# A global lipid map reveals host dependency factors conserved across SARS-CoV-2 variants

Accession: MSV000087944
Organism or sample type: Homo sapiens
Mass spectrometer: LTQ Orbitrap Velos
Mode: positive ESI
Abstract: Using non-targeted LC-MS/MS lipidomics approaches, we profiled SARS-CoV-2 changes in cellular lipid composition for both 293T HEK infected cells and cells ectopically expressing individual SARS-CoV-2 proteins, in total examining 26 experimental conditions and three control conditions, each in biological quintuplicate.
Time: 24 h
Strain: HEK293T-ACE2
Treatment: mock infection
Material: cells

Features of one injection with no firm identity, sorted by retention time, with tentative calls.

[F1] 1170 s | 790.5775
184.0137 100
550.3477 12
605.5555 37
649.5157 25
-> Probably PC O-38:7, C46H80NO7P, as [M+H]+. This scan alone may not settle the call.

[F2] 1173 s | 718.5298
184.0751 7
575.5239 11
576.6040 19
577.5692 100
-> Tentative composition C39H75NO8P+. The selected precursor is its M+2 isotope peak.

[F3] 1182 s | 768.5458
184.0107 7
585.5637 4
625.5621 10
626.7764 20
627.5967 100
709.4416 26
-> A weak lead: PE 38:5, C43H76NO8P, [M+H]+. The selected precursor is its M+2 isotope peak.

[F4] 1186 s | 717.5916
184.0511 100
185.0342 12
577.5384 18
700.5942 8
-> Probably SM 35:1;O2, C40H81N2O6P, as [M+H]+. This scan alone may not settle the call.

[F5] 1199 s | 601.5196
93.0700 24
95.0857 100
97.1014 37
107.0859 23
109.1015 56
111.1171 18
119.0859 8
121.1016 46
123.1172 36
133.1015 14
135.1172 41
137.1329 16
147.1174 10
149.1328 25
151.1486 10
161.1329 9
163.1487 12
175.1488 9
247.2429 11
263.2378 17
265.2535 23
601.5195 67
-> C39H69O4+; most likely C39H70O5 as [M+H-H2O]+. No structure assigned.

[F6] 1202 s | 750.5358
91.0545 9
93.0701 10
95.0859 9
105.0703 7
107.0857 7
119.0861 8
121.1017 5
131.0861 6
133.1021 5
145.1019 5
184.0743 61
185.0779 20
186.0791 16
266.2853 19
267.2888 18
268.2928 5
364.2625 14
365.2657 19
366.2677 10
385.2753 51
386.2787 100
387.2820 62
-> Low-mass fragments fit 131.0861 C10H11+, 119.0861 C9H11+, 107.0857 C8H11+, 105.0703 C8H9+, 95.0859 C7H11+, 93.0701 C7H9+, 91.0545 C7H7+. No formula scored well. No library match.

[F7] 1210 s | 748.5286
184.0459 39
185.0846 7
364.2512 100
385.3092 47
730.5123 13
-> A weak lead: PE 38:5, C43H76NO8P, [M+H-H2O]+.

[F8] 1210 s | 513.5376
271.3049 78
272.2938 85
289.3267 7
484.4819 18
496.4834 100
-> Likely inorganic or metal-containing ion. This scan alone may not settle the call.

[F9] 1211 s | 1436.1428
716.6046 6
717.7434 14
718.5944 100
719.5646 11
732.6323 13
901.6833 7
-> Tentative composition C80H161N2O14P2+. This ion alone may not settle the call. Much of the strong signal is not assigned to this ion.

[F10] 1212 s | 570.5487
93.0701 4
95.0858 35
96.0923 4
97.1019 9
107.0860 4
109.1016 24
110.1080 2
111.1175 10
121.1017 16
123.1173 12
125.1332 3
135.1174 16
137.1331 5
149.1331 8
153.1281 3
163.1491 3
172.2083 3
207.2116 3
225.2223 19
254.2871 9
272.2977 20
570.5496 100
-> Tentative composition C35H72NO4+. This scan alone may not settle the call.

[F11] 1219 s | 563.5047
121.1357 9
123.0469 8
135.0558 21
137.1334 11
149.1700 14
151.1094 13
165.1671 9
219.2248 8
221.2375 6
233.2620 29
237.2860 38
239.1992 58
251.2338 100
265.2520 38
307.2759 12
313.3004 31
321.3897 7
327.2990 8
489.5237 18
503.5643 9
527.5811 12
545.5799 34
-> Ion formula C36H67O4+; adduct and structure open. This scan alone may not settle the call. Much of the strong signal is not assigned to this ion.

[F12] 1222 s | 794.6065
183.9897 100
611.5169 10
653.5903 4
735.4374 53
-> Tentative composition C46H85NO7P+. This scan alone may not settle the call. Much of the strong signal is not assigned to this ion.

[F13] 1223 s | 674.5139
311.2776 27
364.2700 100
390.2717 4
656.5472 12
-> Tentative composition C37H73NO7P+. This scan alone may not settle the call.

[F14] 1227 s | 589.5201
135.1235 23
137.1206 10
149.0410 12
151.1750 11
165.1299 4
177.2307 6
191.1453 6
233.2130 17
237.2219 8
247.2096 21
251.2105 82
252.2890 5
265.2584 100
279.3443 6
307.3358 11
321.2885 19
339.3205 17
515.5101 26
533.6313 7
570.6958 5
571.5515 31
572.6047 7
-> Ion formula C38H69O4+; adduct and structure open. This scan alone may not settle the call. Much of the strong signal is not assigned to this ion.

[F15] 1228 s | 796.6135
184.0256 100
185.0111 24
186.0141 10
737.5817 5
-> Tentative composition C46H85NO7P+. The selected precursor is its M+2 isotope peak.
